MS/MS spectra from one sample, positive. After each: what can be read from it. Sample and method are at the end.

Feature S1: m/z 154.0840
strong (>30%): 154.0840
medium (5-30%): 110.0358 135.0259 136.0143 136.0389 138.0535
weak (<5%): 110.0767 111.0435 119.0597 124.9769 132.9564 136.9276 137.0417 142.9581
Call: Best ion formula, uncertain: C6H13NNaO2+. The call may need more than this one scan. It comes off at 33 s.

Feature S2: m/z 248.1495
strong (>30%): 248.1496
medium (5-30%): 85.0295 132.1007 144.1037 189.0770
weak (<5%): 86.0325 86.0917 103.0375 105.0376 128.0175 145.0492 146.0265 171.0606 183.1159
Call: Best ion formula, uncertain: C11H22NO5+. It comes off at 33 s.

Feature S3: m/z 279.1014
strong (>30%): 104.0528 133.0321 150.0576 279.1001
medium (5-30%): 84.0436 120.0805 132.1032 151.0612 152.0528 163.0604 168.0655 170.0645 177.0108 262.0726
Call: [M+H]+ of C10H18N2O5S; best candidate, uncertain: gamma-Glutamylmethionine, CSCCC(NC(=O)CCC(N)C(=O)O)C(=O)O. Class: Carboxylic acids and derivatives. This scan alone may not settle the call. It comes off at 39 s.
Peaks: 84.0436: C4H6NO+ (C6H13NO4S lost); 104.0528: C4H10NS+ (C6H9NO5 lost); 120.0805: C8H10N+ (C2H9NO5S lost); 133.0321: C5H9O2S+ (C5H10N2O3 lost); 150.0576: C5H12NO2S+ (C5H7NO3 lost); 152.0528: C8H10NS+ (C2H9NO5 lost); 163.0604: C6H11O5+ (C4H8N2S lost); 168.0655: C8H10NO3+ (C2H9NO2S lost); 170.0645: C8H12NOS+ (C2H7NO4 lost); 279.1001: precursor
Candidates for C10H18N2O5S [M+H]+, with the chance of each: gamma-Glutamylmethionine, CSCCC(NC(=O)CCC(N)C(=O)O)C(=O)O (0.69); CCOC(=O)C(CS)NC(=O)CCC(N)C(=O)O (0.04); other (0.27)

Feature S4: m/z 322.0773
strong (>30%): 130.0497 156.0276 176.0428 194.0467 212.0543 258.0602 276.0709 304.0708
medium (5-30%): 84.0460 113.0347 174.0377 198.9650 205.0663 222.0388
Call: Best ion formula, uncertain: C11H16NO10+. It comes off at 39 s.

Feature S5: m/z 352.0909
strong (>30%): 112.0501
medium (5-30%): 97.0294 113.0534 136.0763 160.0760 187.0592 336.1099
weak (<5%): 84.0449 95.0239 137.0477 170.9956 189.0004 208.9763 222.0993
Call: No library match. Formula candidates: C11H19N3O8P+ (69% of fragment height). Low-mass fragments fit 136.0763 C8H10NO+, 112.0501 C4H6N3O+. It comes off at 46 s.

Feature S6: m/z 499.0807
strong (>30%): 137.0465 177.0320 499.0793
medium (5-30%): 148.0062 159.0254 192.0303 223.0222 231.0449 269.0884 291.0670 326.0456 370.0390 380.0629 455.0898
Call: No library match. No formula scored well. Precursor loses CO2 to 455.0898, C5H7NO3 to 370.0390. It comes off at 48 s.

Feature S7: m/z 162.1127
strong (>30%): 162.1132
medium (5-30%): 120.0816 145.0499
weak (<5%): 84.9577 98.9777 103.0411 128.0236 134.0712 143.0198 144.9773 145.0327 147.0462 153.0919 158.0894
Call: Best ion formula, uncertain: C7H16NO3+. It comes off at 49 s.

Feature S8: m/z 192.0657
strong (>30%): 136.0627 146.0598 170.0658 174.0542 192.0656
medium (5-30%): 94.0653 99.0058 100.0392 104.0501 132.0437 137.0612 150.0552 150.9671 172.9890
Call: C10H10NO3+; most likely C10H9NO3 as [M+H]+. No structure assigned. It comes off at 56 s.

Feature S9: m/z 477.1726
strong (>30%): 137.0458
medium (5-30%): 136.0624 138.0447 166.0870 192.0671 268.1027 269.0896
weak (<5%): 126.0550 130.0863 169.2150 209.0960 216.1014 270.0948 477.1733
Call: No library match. No formula scored well. Low-mass fragments fit 166.0870 C9H12NO2+, 137.0458 C5H5N4O+. It comes off at 67 s.

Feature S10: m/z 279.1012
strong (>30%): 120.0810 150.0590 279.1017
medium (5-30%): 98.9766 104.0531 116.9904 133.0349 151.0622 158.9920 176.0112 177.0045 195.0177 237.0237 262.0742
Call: [M+H]+ of C10H18N2O5S; a weak lead is gamma-Glutamylmethionine, CSCCC(NC(=O)CCC(N)C(=O)O)C(=O)O or something close to it. It comes off at 74 s.
Peaks: 98.9766: C3HNOS+•; 104.0531: C4H10NS+ (C6H9NO5 lost); 120.0810: C8H10N+ (C2H9NO5S lost); 150.0590: C5H12NO2S+ (C5H7NO3 lost); 262.0742: C10H16NO5S+ (NH3 lost); 279.1017: precursor
Candidates for C10H18N2O5S [M+H]+, with the chance of each: gamma-Glutamylmethionine, CSCCC(NC(=O)CCC(N)C(=O)O)C(=O)O (0.45); Gaburedin F, CSCCC(NC(=O)NCCCC(=O)O)C(=O)O (0.08); Glu-Met, CSCCC(NC(=O)C(N)CCC(=O)O)C(=O)O (0.06); other (0.41)

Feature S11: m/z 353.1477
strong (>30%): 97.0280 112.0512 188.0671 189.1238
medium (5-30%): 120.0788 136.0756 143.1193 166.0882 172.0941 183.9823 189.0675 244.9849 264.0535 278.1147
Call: Best ion formula, uncertain: C18H22N2NaO4+. It comes off at 74 s.
Peaks: 97.0280: C5H5O2+; 120.0788: C6H11NNa+; 136.0756: C8H10NO+; 172.0941: C6H15NNaO3+ (C12H7NO lost); 189.1238: C8H17N2O3+ (C10H5NaO lost); 278.1147: C16H17NNaO2+ (C2H5NO2 lost)

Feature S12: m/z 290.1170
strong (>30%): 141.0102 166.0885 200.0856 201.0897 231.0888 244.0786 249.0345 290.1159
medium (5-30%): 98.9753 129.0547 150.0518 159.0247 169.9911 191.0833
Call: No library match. No formula scored well. Low-mass fragments fit 129.0547 C6H9O3+. It comes off at 75 s.

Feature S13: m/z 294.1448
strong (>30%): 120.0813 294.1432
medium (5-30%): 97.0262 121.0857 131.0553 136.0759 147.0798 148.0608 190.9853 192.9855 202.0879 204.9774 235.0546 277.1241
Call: Best ion formula, uncertain: C14H20N3O4+. It comes off at 77 s.
Peaks: 97.0262: C3H3N3O+•; 120.0813: C8H10N+ (C6H10N2O4 lost); 136.0759: C8H10NO+ (C6H10N2O3 lost); 147.0798: C10H11O+ (C4H9N3O3 lost); 148.0608: C5H10NO4+ (C9H10N2 lost); 294.1432: precursor
Candidates for C14H19N3O4 [M+H]+, with the chance of each: Phe-Gln, NC(=O)CCC(NC(=O)C(N)Cc1ccccc1)C(=O)O (0.10); NC(=O)CCC(NC(=O)CNCc1ccccc1)C(=O)O (in silico) (0.04); other (0.86)

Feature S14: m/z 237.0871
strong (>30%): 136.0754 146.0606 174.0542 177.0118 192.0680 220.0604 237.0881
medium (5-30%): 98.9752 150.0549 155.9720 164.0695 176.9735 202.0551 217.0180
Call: [M+H]+ of C11H12N2O4; best candidate, uncertain: Formylkynurenine, NC(CC(=O)c1ccccc1NC=O)C(=O)O. It comes off at 82 s.

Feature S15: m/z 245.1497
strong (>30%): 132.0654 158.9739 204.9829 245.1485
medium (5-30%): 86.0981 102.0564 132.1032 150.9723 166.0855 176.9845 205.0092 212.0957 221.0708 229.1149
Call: Best ion formula, uncertain: C11H21N2O4+. It comes off at 85 s.

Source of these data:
MS platform: maXis
Study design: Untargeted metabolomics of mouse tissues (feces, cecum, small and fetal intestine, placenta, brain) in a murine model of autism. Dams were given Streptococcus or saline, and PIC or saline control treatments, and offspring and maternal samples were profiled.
Run type: pooled QC
Dataset: CalTech murine model autism study
Keywords: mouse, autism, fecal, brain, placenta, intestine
